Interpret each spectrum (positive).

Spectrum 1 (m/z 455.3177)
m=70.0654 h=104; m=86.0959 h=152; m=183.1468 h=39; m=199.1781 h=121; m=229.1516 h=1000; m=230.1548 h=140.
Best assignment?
By mass alone: 86.0959 C5H12N+, 70.0654 C4H8N+. RT 4.1 min.

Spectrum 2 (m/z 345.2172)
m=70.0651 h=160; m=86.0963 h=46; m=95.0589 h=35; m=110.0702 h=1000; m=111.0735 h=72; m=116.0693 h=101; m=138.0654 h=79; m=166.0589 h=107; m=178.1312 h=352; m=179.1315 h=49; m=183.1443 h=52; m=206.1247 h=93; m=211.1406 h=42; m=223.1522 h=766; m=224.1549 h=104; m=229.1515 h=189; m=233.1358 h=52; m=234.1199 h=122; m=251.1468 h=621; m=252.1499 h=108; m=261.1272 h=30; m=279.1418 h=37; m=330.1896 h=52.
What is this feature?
By mass alone: 138.0654 C6H8N3O+, 70.0651 C4H8N+. RT 4.2 min.

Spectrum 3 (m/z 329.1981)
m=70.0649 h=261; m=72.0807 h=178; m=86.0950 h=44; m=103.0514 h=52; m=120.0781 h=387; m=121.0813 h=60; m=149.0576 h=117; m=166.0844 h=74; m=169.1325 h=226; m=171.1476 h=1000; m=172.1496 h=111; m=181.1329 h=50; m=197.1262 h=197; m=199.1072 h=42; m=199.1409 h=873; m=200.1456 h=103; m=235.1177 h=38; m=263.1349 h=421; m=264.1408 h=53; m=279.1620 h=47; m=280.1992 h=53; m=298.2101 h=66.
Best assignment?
By mass alone: 72.0807 C4H10N+, 70.0649 C4H8N+. RT 4.3 min.

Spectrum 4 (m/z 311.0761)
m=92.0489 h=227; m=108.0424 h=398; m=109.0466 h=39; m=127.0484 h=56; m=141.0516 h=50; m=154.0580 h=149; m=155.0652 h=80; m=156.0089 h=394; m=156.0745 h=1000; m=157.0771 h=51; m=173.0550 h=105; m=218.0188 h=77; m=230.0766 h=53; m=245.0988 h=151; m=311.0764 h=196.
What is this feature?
By mass alone: 173.0550 C6H9N2O4+, 92.0489 C6H6N+. RT 4.4 min.

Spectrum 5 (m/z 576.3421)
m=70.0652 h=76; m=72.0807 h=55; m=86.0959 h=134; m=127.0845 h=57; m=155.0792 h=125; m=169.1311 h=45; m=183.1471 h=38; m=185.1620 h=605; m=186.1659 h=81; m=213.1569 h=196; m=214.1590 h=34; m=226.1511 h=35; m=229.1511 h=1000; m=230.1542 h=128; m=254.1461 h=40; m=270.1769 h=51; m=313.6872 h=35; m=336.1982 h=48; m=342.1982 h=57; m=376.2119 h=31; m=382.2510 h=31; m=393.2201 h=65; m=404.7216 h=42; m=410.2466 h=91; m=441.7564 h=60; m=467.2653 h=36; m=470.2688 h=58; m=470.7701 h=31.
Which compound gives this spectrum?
By mass alone: 86.0959 C5H12N+, 72.0807 C4H10N+, 70.0652 C4H8N+. RT 4.4 min.

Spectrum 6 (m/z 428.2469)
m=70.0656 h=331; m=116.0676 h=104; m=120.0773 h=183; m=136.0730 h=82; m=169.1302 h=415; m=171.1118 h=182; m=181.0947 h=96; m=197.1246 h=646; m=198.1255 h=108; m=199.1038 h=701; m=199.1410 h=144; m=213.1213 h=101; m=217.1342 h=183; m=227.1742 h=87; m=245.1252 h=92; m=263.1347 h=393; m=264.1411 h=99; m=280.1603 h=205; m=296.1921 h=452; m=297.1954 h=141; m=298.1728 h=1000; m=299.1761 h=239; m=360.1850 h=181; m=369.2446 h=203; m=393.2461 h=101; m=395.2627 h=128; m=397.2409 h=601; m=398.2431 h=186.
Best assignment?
Losses from the precursor: C5H8 to 360.1850. RT 4.5 min.

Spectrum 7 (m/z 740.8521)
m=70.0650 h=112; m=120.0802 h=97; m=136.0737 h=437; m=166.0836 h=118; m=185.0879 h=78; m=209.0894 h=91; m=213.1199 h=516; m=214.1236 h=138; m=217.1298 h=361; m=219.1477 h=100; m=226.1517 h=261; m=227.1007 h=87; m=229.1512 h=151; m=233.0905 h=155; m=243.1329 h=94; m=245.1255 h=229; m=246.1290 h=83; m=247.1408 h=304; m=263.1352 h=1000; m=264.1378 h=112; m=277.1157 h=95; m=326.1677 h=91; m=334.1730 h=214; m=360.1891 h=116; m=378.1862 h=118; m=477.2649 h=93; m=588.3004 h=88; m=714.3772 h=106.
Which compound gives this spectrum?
By mass alone: 120.0802 C8H10N+, 70.0650 C4H8N+. RT 4.5 min.

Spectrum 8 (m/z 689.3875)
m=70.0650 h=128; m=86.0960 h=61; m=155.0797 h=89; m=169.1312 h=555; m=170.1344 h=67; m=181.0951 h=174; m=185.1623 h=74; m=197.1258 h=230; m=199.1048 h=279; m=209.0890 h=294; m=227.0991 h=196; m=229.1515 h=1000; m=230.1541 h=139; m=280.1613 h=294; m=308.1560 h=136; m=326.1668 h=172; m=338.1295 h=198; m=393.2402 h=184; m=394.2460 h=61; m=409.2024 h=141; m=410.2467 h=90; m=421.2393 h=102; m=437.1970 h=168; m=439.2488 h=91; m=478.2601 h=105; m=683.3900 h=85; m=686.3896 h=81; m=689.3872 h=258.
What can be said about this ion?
By mass alone: 86.0960 C5H12N+, 70.0650 C4H8N+. RT 4.5 min.

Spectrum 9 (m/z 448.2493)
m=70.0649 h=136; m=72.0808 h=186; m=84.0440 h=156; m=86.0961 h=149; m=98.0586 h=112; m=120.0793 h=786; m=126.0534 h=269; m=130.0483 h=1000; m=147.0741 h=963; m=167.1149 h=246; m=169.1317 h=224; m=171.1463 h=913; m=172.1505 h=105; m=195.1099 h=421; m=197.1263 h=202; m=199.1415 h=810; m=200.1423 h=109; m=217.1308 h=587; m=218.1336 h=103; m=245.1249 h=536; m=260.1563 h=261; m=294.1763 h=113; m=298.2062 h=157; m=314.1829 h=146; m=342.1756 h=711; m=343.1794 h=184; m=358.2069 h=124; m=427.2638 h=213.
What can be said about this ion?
By mass alone: 86.0961 C5H12N+, 84.0440 C4H6NO+, 72.0808 C4H10N+, 70.0649 C4H8N+. RT 4.5 min.

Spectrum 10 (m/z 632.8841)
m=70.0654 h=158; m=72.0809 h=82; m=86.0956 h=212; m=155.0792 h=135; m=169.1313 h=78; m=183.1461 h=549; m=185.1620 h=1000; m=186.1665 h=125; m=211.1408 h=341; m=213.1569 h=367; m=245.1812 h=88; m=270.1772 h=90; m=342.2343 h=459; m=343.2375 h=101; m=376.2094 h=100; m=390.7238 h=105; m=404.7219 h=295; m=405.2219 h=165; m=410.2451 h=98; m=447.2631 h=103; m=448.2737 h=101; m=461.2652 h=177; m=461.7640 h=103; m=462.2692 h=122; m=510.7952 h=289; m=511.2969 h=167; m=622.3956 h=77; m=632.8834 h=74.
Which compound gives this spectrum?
By mass alone: 72.0809 C4H10N+, 70.0654 C4H8N+. RT 4.7 min.

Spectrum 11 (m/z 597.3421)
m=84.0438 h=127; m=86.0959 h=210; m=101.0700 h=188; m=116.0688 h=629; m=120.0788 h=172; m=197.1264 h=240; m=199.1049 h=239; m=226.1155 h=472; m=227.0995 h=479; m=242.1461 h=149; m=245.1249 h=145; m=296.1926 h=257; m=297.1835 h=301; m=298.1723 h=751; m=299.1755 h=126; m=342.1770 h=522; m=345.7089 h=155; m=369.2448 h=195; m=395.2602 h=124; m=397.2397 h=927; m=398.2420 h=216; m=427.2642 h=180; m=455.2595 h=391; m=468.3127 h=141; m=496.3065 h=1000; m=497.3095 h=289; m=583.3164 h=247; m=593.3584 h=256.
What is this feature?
By mass alone: 86.0959 C5H12N+, 84.0438 C4H6NO+. RT 4.7 min.

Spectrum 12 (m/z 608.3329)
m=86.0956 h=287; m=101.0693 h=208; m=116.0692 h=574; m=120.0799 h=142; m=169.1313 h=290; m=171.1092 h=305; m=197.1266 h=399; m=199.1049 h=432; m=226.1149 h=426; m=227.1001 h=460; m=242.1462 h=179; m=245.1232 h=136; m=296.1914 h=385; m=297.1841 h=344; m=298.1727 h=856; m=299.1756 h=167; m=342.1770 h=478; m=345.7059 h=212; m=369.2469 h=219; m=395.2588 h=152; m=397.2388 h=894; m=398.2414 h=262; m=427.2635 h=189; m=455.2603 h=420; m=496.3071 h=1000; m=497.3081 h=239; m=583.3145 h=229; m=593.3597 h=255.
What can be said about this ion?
No confident match or formula. RT 4.7 min.

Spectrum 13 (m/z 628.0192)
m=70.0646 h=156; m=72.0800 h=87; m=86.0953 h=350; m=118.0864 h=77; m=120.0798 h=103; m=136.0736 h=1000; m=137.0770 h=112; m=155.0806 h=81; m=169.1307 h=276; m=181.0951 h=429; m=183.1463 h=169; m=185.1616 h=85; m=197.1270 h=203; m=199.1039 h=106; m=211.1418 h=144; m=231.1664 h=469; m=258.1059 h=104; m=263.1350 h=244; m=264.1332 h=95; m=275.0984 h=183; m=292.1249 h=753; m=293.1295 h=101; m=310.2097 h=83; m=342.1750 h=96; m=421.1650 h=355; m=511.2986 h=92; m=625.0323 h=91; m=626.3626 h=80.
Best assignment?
By mass alone: 118.0864 C5H12NO2+, 70.0646 C4H8N+. RT 4.9 min.

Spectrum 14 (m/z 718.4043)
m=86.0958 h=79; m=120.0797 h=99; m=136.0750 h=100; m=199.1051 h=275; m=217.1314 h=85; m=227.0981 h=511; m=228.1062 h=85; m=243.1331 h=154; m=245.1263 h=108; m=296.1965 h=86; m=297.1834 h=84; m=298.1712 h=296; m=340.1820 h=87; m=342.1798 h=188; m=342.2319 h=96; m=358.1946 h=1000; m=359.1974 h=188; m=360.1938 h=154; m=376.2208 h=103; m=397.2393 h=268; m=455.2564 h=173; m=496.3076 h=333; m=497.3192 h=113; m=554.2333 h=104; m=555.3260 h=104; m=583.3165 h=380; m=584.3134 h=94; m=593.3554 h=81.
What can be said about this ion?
By mass alone: 136.0750 C8H10NO+, 86.0958 C5H12N+. RT 5.0 min.

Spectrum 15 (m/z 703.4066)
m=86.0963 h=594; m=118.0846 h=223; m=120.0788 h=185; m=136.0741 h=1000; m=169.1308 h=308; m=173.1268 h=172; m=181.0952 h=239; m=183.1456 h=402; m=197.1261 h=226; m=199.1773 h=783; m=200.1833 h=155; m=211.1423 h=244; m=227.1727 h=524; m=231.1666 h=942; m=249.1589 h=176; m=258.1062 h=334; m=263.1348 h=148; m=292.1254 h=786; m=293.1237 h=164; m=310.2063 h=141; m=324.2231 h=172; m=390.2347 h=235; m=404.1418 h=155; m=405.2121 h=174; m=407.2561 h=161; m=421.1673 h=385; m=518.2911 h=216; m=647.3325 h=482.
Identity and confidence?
By mass alone: 86.0963 C5H12N+. RT 5.1 min.

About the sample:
Source given for the study: food fermentation metagenome
Mass spectrometer: maXis
Preparation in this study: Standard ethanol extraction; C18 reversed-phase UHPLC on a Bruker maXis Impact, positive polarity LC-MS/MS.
Run details: food category: Cheese_goat_semi_hard_or_soft; material: natural cheese; extract: ethanol; method: C18 RP-UHPLC, positive, maXis Impact
Title: GFOP - Food - Plate7 cheese
